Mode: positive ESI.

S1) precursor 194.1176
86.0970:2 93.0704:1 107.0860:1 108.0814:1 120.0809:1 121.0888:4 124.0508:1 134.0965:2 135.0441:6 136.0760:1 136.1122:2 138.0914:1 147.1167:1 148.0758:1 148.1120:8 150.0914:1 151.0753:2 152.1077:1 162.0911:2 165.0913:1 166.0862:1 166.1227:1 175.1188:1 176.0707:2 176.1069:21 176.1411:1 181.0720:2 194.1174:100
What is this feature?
Ion C11H16NO2+, likely [M+H]+ of C11H15NO2; structure open. Retention 0.6 min.
Annotated peaks: 86.0970 C5H12N+ loss of C6H4O2; 120.0809 C8H10N+ loss of C3H6O2; 121.0888 C8H11N+•; 134.0965 C9H12N+ loss of C2H4O2; 135.0441 C8H7O2+ loss of C3H9N; 136.1122 C9H14N+ loss of C2H2O2; 148.0758 C9H10NO+ loss of C2H6O; 148.1120 C10H14N+ loss of CH2O2; 151.0753 C9H11O2+ loss of C2H5N; 162.0911 C10H12NO+ loss of CH4O; 165.0913 C10H13O2+ loss of CH3N; 166.0862 C9H12NO2+ loss of C2H4; 166.1227 C10H16NO+ loss of CO; 176.1069 C11H14NO+ loss of H2O; 194.1174 C11H16NO2+ precursor

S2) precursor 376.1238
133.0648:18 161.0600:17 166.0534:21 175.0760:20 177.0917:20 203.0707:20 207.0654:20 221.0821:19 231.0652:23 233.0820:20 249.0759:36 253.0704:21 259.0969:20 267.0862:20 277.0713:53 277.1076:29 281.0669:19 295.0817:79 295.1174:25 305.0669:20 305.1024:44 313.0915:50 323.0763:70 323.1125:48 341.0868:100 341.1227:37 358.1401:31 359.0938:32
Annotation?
Ion C15H22NO10+, likely [M+NH4]+ of C15H18O10; structure open. Retention 1.6 min.
Annotated peaks: 133.0648 C9H9O+; 161.0600 C10H9O2+; 175.0760 C11H11O2+; 177.0917 C11H13O2+ loss of C4H9NO8; 203.0707 C12H11O3+ loss of C3H11NO7; 207.0654 C11H11O4+ loss of C4H11NO6; 221.0821 C12H13O4+ loss of C3H9NO6; 231.0652 C13H11O4+ loss of C2H11NO6; 233.0820 C13H13O4+ loss of C2H9NO6; 249.0759 C13H13O5+ loss of C2H9NO5; 277.0713 C14H13O6+ loss of CH9NO4; 281.0669 C13H13O7+ loss of C2H9NO3; 295.0817 C14H15O7+ loss of CH7NO3; 305.0669 C15H13O7+ loss of H9NO3; 323.0763 C15H15O8+ loss of 2 H2O + NH3

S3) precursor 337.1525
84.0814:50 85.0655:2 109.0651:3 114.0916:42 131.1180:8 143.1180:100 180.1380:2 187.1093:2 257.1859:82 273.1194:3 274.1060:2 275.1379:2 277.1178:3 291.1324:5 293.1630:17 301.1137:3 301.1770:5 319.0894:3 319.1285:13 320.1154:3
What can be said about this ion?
Precursor loses CO2 to 293.1630. Fragments with one fitting formula: 143.1180 C7H15N2O+, 131.1180 C6H15N2O+, 114.0916 C6H12NO+, 84.0814 C5H10N+. Formula: undetermined. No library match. Retention 2.9 min.

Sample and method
Source given for the study: environmental samples
Instrument: Q Exactive
Preparation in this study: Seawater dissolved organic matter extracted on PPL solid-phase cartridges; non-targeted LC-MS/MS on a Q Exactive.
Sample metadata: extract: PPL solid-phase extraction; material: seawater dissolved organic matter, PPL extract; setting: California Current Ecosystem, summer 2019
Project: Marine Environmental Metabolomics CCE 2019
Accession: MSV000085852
